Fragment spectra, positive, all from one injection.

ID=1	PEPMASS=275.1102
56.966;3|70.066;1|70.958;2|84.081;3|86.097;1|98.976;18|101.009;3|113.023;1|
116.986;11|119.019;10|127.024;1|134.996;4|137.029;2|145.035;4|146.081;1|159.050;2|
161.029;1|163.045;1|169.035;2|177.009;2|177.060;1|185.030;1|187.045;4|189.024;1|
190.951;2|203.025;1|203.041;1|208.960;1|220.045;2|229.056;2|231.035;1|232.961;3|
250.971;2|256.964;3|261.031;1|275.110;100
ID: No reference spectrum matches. Formula: undetermined. By mass alone: 146.081 C6H12NO3+, 86.097 C5H12N+, 84.081 C5H10N+, 70.066 C4H8N+. CE 27.5.

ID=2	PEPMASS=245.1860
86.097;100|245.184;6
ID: Tentatively H-Leu-Ile-OH, CCC(C)C(NC(=O)C(N)CC(C)C)C(=O)O or a related isomer (C12H24N2O3, [M+H]+). Class: Carboxylic acids and derivatives. Estimated probability 0.52. CE 27.5.
Structure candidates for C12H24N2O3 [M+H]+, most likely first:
- 0.06 Isoleucylisoleucine, CCC(C)C(N)C(=O)NC(C(=O)O)C(C)CC
- 0.05 Leucylleucine, CC(C)CC(N)C(=O)NC(CC(C)C)C(=O)O
- 0.05 H-Leu-Ile-OH, CCC(C)C(NC(=O)C(N)CC(C)C)C(=O)O
- 0.04 H-Ile-Leu-OH, CCC(C)C(N)C(=O)NC(CC(C)C)C(=O)O
- 0.80 not listed
Annotated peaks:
- m/z 86.097 C5H12N+
- m/z 245.184 C12H25N2O3+ precursor

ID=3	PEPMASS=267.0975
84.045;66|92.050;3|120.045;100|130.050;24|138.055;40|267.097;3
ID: Tentatively 2-[(4-amino-4-carboxybutanoyl)amino]benzoic acid, NC(CCC(=O)Nc1ccccc1C(=O)O)C(=O)O (C12H14N2O5, [M+H]+). Class: Carboxylic acids and derivatives. Estimated probability 0.61. CE 27.5.
Structure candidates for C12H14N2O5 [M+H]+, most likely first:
- 0.61 2-[(4-amino-4-carboxybutanoyl)amino]benzoic acid, NC(CCC(=O)Nc1ccccc1C(=O)O)C(=O)O
- 0.39 not listed
Annotated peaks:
- m/z 84.045 C4H6NO+
- m/z 120.045 C7H6NO+
- m/z 130.050 C5H8NO3+
- m/z 138.055 C7H8NO2+
- m/z 267.097 C12H15N2O5+ precursor

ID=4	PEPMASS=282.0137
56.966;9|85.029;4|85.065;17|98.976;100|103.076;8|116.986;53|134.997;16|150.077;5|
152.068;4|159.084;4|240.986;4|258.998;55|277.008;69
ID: Likely calcium adduct ion: CaC6H12NO9+. Estimated probability 0.74. CE 27.5.

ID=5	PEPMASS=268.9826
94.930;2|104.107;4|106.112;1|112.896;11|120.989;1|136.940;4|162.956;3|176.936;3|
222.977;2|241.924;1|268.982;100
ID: Likely inorganic or metal-containing ion. Estimated probability 0.80. CE 27.5.

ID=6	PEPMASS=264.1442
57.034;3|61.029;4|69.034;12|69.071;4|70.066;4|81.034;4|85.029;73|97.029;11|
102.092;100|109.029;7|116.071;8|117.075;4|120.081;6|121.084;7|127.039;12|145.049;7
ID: Likely formula C11H21NO6 ([M+H]+, ion C11H22NO6+). Estimated probability 0.85. CE 27.5.
Structure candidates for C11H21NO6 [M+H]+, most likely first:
- 0.15 CC(C)CC=NOC1OC(CO)C(O)C(O)C1O (in silico)
- 0.03 CC(C)CC(=O)NC1OC(CO)C(O)C(O)C1O
- 0.82 not listed
Annotated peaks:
- m/z 69.034 C4H5O+
- m/z 69.071 C5H9+
- m/z 70.066 C4H8N+
- m/z 81.034 C5H5O+
- m/z 85.029 C4H5O2+
- m/z 97.029 C5H5O2+
- m/z 102.092 C5H12NO+
- m/z 109.029 C6H5O2+
- m/z 116.071 C5H10NO2+
- m/z 120.081 C8H10N+
- m/z 127.039 C6H7O3+
- m/z 145.049 C6H9O4+

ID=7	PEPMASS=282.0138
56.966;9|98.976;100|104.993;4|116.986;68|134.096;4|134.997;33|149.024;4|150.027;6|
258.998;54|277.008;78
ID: Likely calcium adduct ion: CaC6H12NO9+. Estimated probability 0.74. CE 27.5.

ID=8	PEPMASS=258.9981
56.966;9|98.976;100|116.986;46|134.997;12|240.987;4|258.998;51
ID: Likely inorganic or metal-containing ion. Estimated probability 0.80. CE 27.5.

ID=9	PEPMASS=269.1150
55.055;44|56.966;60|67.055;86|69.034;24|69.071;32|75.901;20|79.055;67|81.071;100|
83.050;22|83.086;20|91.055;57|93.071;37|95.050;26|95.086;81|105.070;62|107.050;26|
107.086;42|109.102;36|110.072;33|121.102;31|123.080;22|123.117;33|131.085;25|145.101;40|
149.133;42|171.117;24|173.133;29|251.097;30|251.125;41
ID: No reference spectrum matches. Formula: undetermined. By mass alone: 173.133 C13H17+, 171.117 C13H15+, 149.133 C11H17+, 145.101 C11H13+, 131.085 C10H11+, 123.117 C9H15+, 123.080 C8H11O+, 121.102 C9H13+, 110.072 C5H8N3+, 109.102 C8H13+, 107.086 C8H11+, 107.050 C7H7O+, 105.070 C8H9+, 95.086 C7H11+, 95.050 C6H7O+. CE 27.5.

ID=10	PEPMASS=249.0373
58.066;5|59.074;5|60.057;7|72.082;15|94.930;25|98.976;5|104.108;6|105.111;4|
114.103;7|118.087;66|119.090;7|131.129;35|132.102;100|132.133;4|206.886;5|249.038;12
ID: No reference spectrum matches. Formula: undetermined. CE 27.5.

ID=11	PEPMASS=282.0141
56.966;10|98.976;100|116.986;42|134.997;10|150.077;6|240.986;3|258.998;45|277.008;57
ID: Likely calcium adduct ion: CaC6H12NO9+. Estimated probability 0.74. CE 27.5.

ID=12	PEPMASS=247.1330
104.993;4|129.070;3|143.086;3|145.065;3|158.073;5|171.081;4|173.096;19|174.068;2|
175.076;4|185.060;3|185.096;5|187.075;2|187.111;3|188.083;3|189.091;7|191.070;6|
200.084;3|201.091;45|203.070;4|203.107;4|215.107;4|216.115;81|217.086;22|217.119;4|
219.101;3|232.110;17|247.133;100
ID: Likely formula C15H18O3 ([M+H]+, ion C15H19O3+). Class: Naphthalenes. Estimated probability 0.71. CE 27.5.
Annotated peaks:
- m/z 171.081 C12H11O+ (C3H8O2 lost)
- m/z 173.096 C12H13O+ (C3H6O2 lost)
- m/z 175.076 C11H11O2+ (C4H8O lost)
- m/z 185.096 C13H13O+ (C2H6O2 lost)
- m/z 189.091 C12H13O2+ (C3H6O lost)
- m/z 191.070 C11H11O3+ (C4H8 lost)
- m/z 201.091 C13H13O2+ (C2H6O lost)
- m/z 203.070 C12H11O3+ (C3H8 lost)
- m/z 203.107 C13H15O2+ (C2H4O lost)
- m/z 215.107 C14H15O2+ (CH4O lost)
- m/z 216.115 C14H16O2+•
- m/z 217.086 C13H13O3+ (C2H6 lost)
- m/z 219.101 C13H15O3+ (C2H4 lost)
- m/z 232.110 C14H16O3+•
- m/z 247.133 C15H19O3+ precursor

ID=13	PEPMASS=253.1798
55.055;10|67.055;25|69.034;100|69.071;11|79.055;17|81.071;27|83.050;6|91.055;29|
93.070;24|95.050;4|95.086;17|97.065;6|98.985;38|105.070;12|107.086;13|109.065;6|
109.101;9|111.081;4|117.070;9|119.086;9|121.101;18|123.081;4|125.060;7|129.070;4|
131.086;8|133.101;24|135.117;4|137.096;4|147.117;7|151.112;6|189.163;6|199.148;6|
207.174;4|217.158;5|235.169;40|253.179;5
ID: Tentatively the lipid FA 15:3;O (C15H24O3, [M+H]+). Estimated probability 0.51. CE 27.5.
Annotated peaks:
- m/z 55.055 C4H7+
- m/z 67.055 C5H7+
- m/z 69.034 C4H5O+
- m/z 69.071 C5H9+
- m/z 79.055 C6H7+
- m/z 81.071 C6H9+
- m/z 83.050 C5H7O+
- m/z 91.055 C7H7+
- m/z 93.070 C7H9+
- m/z 95.050 C6H7O+
- m/z 95.086 C7H11+
- m/z 97.065 C6H9O+
- m/z 105.070 C8H9+
- m/z 107.086 C8H11+
- m/z 109.065 C7H9O+
- m/z 109.101 C8H13+
- m/z 111.081 C7H11O+
- m/z 117.070 C9H9+
- m/z 119.086 C9H11+
- m/z 121.101 C9H13+
- m/z 125.060 C7H9O2+
- m/z 131.086 C10H11+
- m/z 133.101 C10H13+
- m/z 147.117 C11H15+
- m/z 151.112 C10H15O+
- m/z 189.163 C14H21+ (CH2O2 + H2O lost)
- m/z 199.148 C15H19+ (3 H2O lost)
- m/z 207.174 C14H23O+ (CH2O2 lost)
- m/z 235.169 C15H23O2+ (H2O lost)
- m/z 253.179 C15H25O3+ precursor

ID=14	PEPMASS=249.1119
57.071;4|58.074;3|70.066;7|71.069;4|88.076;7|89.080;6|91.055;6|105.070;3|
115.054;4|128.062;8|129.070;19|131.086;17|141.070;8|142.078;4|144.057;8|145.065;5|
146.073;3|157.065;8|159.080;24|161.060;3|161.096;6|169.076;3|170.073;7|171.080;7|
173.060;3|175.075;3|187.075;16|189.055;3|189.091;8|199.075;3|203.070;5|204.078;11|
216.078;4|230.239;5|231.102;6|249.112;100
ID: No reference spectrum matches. Formula: undetermined. Precursor loses H2O to 231.102, C2H6O to 203.070, C2H4O2 to 189.091. By mass alone: 161.096 C11H13O+, 145.065 C10H9O+, 141.070 C11H9+, 131.086 C10H11+, 129.070 C10H9+, 115.054 C9H7+, 105.070 C8H9+, 91.055 C7H7+, 88.076 C4H10NO+. CE 27.5.

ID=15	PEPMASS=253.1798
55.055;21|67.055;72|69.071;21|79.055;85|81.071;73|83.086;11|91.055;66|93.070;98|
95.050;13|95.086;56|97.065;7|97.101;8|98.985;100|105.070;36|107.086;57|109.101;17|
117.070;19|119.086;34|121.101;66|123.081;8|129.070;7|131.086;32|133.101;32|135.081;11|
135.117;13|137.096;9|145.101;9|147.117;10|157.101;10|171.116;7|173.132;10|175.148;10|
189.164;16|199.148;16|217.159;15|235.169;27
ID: Composition C15H25O3+; not identified further. Estimated probability 1.00. CE 27.5.
Annotated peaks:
- m/z 55.055 C4H7+
- m/z 67.055 C5H7+
- m/z 69.071 C5H9+
- m/z 79.055 C6H7+
- m/z 81.071 C6H9+
- m/z 83.086 C6H11+
- m/z 91.055 C7H7+
- m/z 93.070 C7H9+
- m/z 95.050 C6H7O+
- m/z 95.086 C7H11+
- m/z 97.065 C6H9O+
- m/z 97.101 C7H13+
- m/z 105.070 C8H9+
- m/z 107.086 C8H11+
- m/z 109.101 C8H13+
- m/z 117.070 C9H9+
- m/z 119.086 C9H11+
- m/z 121.101 C9H13+
- m/z 123.081 C8H11O+
- m/z 129.070 C10H9+
- m/z 131.086 C10H11+
- m/z 133.101 C10H13+
- m/z 135.081 C9H11O+
- m/z 135.117 C10H15+
- m/z 137.096 C9H13O+
- m/z 147.117 C11H15+
- m/z 157.101 C12H13+ (C3H12O3 lost)
- m/z 171.116 C13H15+ (C2H10O3 lost)
- m/z 173.132 C13H17+ (C2H8O3 lost)
- m/z 175.148 C13H19+ (C2H6O3 lost)
- m/z 189.164 C14H21+ (CH2O2 + H2O lost)
- m/z 199.148 C15H19+ (3 H2O lost)
- m/z 217.159 C15H21O+ (2 H2O lost)
- m/z 235.169 C15H23O2+ (H2O lost)

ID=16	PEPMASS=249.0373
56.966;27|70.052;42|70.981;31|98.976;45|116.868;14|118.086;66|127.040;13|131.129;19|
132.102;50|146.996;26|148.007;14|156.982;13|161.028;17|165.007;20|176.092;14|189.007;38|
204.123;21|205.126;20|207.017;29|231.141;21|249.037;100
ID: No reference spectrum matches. Formula: undetermined. By mass alone: 127.040 C6H7O3+. CE 27.5.

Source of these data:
Source given for the study: Rostellularia procumbens
MS platform: Q Exactive
Dataset: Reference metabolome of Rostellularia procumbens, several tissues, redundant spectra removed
